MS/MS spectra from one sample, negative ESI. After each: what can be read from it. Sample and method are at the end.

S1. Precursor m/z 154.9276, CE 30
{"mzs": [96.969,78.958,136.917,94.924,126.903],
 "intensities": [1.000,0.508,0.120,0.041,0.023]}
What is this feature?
Likely inorganic or metal-containing ion. Confidence 0.80. tR 0.9 min.

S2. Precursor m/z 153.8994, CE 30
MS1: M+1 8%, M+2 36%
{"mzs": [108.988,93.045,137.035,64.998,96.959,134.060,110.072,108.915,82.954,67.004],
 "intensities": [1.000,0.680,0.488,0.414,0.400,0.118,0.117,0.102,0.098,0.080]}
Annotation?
Likely inorganic or metal-containing ion. This scan alone may not settle the call. Confidence 0.78. tR 0.7 min.

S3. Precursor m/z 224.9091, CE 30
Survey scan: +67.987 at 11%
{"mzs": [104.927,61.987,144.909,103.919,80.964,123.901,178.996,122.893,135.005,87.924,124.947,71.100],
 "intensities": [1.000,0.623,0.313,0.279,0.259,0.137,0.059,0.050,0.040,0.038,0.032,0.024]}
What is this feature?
Likely inorganic or metal-containing ion. Confidence 0.80. tR 0.7 min.

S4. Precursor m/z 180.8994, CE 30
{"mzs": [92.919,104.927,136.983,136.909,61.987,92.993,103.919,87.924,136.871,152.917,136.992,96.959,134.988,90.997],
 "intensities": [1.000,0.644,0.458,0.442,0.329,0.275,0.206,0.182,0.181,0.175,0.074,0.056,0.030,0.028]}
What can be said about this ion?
Likely inorganic or metal-containing ion. Confidence 0.80. The spectrum may be mixed. tR 0.6 min.

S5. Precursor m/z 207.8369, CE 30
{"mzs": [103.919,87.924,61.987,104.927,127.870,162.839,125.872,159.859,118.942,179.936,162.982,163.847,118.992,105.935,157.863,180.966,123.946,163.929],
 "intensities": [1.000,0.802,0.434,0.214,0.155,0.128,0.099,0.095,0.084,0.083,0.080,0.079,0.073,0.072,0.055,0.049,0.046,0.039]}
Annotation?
Likely inorganic or metal-containing ion. Confidence 0.80. The spectrum may be mixed. tR 0.6 min.

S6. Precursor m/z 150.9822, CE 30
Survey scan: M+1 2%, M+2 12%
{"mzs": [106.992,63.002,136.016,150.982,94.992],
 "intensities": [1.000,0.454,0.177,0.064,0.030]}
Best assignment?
Tentative composition C2H3N2O4S-. Confidence 0.64. tR 0.7 min.

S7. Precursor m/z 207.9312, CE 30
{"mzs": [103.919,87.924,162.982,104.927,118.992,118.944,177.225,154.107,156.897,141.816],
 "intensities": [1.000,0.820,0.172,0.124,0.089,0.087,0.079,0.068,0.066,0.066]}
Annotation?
Likely inorganic or metal-containing ion. Confidence 0.80. tR 0.7 min.

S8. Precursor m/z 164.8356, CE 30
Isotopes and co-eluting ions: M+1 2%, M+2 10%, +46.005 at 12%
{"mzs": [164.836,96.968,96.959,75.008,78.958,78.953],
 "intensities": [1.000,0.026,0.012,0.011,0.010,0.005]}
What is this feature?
Likely inorganic or metal-containing ion. Confidence 0.65. tR 0.8 min.

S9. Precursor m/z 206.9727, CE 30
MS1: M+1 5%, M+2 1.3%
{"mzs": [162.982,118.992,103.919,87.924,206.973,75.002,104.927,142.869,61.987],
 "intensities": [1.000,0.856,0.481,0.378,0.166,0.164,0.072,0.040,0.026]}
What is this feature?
Likely inorganic or metal-containing ion. Confidence 0.80. tR 0.7 min.

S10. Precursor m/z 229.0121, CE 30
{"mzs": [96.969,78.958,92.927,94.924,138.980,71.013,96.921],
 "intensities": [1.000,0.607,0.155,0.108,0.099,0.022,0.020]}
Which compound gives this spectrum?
Tentative composition C5H10O8P-. Another ion of the same compound would help confirm this. The spectrum may be mixed. tR 0.8 min.

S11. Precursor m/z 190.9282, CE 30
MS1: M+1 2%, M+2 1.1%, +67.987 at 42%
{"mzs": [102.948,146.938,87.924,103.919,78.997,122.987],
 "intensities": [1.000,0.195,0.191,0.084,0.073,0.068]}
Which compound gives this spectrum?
Likely inorganic or metal-containing ion. Confidence 0.80. tR 0.7 min.

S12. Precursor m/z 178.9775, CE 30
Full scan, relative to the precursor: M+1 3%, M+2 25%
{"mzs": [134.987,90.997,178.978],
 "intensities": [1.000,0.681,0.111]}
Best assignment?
Likely inorganic or metal-containing ion. This scan alone may not settle the call. Confidence 0.78. tR 0.7 min.

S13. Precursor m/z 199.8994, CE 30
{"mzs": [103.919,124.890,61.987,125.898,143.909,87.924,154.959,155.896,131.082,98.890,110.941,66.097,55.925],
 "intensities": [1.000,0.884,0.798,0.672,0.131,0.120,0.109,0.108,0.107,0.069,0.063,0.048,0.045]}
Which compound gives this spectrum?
Likely inorganic or metal-containing ion. Confidence 0.80. The spectrum may be mixed. tR 0.7 min.

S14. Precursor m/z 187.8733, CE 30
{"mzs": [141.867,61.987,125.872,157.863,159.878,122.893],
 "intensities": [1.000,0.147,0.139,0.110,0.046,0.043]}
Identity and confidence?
Likely inorganic or metal-containing ion. Confidence 0.80. The spectrum may be mixed. tR 0.7 min.

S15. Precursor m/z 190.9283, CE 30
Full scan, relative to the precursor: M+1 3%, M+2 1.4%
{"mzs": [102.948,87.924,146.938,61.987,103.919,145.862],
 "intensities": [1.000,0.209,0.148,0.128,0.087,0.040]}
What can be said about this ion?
Likely inorganic or metal-containing ion. Confidence 0.80. tR 0.6 min.

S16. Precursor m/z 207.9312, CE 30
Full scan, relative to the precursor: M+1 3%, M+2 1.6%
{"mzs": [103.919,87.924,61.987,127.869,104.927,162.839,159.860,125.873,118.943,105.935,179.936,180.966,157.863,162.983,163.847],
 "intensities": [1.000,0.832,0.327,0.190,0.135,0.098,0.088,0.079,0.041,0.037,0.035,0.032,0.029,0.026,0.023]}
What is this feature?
Likely inorganic or metal-containing ion. Confidence 0.80. tR 0.6 min.

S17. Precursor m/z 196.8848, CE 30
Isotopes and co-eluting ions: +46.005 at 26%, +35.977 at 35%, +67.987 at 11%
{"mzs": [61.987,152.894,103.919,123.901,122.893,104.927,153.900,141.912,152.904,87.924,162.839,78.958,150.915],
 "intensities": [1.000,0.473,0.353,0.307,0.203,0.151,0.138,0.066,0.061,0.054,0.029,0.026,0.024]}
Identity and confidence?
Likely inorganic or metal-containing ion. Confidence 0.80. tR 0.6 min.

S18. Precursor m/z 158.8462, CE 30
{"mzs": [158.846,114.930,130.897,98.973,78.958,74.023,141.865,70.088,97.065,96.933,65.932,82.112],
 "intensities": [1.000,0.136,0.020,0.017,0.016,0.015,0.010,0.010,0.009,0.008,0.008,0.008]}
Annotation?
Likely inorganic or metal-containing ion. Confidence 0.80. tR 0.9 min.

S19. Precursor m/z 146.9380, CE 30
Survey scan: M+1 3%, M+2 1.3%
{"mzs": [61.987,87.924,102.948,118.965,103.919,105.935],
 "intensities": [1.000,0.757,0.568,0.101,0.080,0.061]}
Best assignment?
Likely inorganic or metal-containing ion. Confidence 0.80. tR 0.7 min.

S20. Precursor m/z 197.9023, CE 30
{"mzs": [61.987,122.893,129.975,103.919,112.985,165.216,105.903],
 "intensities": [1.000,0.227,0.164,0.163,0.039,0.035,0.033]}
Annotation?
Likely inorganic or metal-containing ion. Confidence 0.80. The spectrum may be mixed. tR 0.7 min.

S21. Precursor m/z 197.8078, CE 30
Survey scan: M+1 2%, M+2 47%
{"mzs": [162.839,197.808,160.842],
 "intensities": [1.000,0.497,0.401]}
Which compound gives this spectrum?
Likely inorganic or metal-containing ion. This scan alone may not settle the call. Confidence 0.76. tR 0.9 min.

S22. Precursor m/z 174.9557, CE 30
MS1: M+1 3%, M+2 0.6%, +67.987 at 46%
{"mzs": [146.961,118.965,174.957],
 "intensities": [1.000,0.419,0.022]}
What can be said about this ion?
Likely inorganic or metal-containing ion. Confidence 0.80. tR 0.7 min.

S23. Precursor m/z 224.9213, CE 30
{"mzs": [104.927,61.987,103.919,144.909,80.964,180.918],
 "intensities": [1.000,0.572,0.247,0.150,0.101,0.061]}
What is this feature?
Likely inorganic or metal-containing ion. Confidence 0.80. The spectrum may be mixed. tR 0.6 min.

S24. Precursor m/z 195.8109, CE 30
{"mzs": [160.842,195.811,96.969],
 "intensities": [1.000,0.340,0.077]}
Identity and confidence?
Likely inorganic or metal-containing ion. Confidence 0.80. tR 0.9 min.

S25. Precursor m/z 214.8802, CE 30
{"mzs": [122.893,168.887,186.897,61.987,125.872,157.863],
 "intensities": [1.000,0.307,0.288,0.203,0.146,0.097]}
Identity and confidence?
Likely inorganic or metal-containing ion. Confidence 0.80. tR 0.7 min.

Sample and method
Sample origin: Homo sapiens
Instrument: Thermo Q Exactive Orbitrap
Sample: time: 24 h; method: negative mode, reversed phase; treatment: normoxia (control); strain: 5637 bladder cancer cell line; material: cultured cells; sample source: 5637 cells
Study: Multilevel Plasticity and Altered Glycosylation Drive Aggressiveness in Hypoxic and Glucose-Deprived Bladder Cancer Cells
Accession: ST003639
